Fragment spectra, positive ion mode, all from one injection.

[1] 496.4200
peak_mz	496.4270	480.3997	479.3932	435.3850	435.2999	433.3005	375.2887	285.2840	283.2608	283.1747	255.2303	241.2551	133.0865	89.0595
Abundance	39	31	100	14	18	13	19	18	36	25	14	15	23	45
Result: Best ion formula, uncertain: C26H58NO7+. RT 7.3 min.

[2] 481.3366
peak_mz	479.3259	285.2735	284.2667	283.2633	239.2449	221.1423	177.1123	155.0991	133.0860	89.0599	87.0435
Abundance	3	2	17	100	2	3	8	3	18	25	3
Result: Tentative formulas, best first: C24H49O9+, score 0.57. Top candidate: [M+H]+ of C24H48O9. Under C24H49O9+: fragment formulas: 283.2633 C18H35O2+, 89.0599 C4H9O2+. RT 7.3 min.

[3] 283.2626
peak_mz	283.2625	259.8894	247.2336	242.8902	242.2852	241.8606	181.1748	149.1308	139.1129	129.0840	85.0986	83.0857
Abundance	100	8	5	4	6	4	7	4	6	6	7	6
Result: Composition C18H35O2+; not identified further. A better scan would help confirm this. RT 7.4 min.

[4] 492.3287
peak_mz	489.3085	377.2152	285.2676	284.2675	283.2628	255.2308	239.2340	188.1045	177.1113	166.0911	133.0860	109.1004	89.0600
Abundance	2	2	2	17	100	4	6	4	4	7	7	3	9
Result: Best ion formula, uncertain: C28H46NO6+. A better scan would help confirm this. RT 7.4 min.
Fragment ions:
  255.2308 C16H31O2+
  283.2628 C18H35O2+

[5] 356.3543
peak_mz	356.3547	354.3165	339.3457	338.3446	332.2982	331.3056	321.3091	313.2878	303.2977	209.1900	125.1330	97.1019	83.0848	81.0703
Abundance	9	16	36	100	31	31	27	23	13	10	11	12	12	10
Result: Composition C22H46NO2+; not identified further. A better scan would help confirm this. Much of the strong signal is not assigned to this ion. RT 7.1 min.

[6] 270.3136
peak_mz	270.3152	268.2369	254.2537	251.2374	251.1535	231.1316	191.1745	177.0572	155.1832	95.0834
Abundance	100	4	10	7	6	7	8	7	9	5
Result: Best ion formula, uncertain: C18H40N+. A better scan would help confirm this. RT 7.2 min.

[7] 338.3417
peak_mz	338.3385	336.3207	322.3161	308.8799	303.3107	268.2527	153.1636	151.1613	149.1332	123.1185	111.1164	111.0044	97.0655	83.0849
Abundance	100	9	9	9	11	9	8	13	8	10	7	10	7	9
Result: Composition C22H44NO+; not identified further. A better scan would help confirm this. RT 7.1 min.

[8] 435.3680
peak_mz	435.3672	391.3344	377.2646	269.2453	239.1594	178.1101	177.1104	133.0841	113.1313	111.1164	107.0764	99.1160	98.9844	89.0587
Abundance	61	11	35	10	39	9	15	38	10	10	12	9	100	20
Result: Best ion formula, uncertain: C24H51O6+. A better scan would help confirm this. Much of the strong signal is not assigned to this ion. RT 7.3 min.

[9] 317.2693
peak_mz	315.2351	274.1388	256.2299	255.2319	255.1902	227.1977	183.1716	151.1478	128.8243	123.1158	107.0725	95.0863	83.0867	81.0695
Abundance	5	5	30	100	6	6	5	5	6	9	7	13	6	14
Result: C18H37O4+; most likely C18H36O4 as [M+H]+. No structure assigned. RT 7.1 min.
Ranked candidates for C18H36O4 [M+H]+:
  2-(2-hydroxyethoxy)ethyl tetradecanoate, CCCCCCCCCCCCCC(=O)OCCOCCO (0.39)
  something else (0.61)
Fragment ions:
  81.0695 C6H9+
  95.0863 C7H11+
  123.1158 C9H15+
  151.1478 C11H19+
  255.2319 C16H31O2+ (C2H6O2 lost)

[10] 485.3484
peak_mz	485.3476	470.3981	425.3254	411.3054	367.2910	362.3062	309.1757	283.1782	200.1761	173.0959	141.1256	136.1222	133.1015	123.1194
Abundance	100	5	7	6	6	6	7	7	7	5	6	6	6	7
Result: Best ion formula, uncertain: C27H49O7+. A better scan would help confirm this. RT 7.3 min.

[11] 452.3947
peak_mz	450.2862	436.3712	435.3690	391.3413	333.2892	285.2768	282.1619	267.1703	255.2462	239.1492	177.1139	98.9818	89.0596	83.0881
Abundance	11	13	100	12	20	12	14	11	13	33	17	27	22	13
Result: C24H54NO6+; most likely C24H50O6 as [M+NH4]+. No structure assigned. Class: Organooxygen compounds. A better scan would help confirm this. RT 7.3 min.
Ranked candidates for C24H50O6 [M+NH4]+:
  CCCCCCCCCCCCCCOCCOCCOCCOCCOCCO (0.47)
  something else (0.53)
Fragment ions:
  239.1492 C10H23O6+
  391.3413 C22H47O5+ (C2H7NO lost)
  435.3690 C24H51O6+ (NH3 lost)

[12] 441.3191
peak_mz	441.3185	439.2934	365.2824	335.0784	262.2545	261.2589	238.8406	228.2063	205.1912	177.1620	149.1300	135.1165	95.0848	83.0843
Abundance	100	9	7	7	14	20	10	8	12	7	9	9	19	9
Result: Best ion formula, uncertain: C25H45O6+. A better scan would help confirm this. RT 7.3 min.

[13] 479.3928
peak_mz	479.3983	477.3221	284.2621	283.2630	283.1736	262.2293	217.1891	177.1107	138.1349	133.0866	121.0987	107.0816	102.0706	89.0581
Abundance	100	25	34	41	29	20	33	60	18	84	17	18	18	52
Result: C26H55O7+; most likely C26H54O7 as [M+H]+. No structure assigned. RT 7.3 min.

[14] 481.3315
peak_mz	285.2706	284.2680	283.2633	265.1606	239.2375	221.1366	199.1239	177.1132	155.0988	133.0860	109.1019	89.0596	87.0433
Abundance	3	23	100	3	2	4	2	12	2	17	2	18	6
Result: By mass alone: 89.0596 C4H9O2+, 87.0433 C4H7O2+. RT 7.4 min.

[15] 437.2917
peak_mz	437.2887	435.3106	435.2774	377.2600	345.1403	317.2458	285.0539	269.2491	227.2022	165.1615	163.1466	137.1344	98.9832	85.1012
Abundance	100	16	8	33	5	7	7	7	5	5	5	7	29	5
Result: Best ion formula, uncertain: C25H41O6+. A better scan would help confirm this. RT 7.3 min.

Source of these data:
Organism or sample type: Homo sapiens
Mass spectrometer: maXis
Study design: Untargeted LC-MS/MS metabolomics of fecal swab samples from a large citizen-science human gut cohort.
Material: feces
Extract: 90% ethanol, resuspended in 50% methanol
Title: AmericanGut3K dataset
Keywords: Fecal
Accession: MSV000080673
